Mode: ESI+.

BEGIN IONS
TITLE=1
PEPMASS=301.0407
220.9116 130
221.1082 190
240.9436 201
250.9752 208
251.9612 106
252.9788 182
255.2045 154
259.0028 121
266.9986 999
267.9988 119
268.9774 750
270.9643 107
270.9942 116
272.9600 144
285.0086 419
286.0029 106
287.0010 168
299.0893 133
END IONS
Reads as siloxane background ion. This scan alone may not settle the call. Elutes at 263 s.

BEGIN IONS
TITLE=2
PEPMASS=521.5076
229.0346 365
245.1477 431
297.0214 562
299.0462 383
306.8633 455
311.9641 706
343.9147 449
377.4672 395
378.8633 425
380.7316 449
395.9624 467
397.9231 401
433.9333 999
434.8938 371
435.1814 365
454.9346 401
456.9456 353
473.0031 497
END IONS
Reads as inorganic or metal-containing ion. Elutes at 267 s.

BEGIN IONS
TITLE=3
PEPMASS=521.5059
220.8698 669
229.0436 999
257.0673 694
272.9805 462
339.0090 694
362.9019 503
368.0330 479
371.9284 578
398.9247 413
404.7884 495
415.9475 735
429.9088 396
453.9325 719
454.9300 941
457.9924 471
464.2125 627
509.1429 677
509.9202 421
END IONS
Reads as inorganic or metal-containing ion. Elutes at 277 s.

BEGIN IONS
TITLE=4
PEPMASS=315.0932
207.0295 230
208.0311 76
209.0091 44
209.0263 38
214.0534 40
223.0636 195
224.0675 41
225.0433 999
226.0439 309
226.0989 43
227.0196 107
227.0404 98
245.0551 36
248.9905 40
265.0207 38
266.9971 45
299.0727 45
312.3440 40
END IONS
Reads as siloxane background ion. Elutes at 370 s.

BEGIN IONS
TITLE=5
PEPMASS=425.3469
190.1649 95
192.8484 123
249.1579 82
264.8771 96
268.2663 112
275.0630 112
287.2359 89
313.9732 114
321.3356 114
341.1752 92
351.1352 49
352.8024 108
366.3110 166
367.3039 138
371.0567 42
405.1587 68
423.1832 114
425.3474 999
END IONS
Best ion formula, uncertain: C23H45N4O3+. This scan alone may not settle the call. Elutes at 376 s.

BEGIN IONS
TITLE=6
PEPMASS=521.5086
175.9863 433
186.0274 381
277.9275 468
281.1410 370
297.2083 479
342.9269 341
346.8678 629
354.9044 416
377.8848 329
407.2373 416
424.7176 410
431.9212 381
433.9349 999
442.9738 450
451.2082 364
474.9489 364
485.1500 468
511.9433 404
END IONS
Reads as inorganic or metal-containing ion. Elutes at 397 s.

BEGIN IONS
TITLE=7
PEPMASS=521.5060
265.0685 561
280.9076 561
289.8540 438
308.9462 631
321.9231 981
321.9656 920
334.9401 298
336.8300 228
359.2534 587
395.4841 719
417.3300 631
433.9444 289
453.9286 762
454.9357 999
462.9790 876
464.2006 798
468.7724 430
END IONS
Reads as inorganic or metal-containing ion. Elutes at 398 s.

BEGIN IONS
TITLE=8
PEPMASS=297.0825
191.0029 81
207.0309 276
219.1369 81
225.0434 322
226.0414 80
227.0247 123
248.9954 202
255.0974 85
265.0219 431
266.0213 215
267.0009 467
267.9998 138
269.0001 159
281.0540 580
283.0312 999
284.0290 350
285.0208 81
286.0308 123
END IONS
Reads as siloxane background ion. This scan alone may not settle the call. Elutes at 422 s.

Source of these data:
Mass spectrometer: maXis
Method: C18 reversed phase, ESI, maXis Q-TOF
Run type: blank
Title: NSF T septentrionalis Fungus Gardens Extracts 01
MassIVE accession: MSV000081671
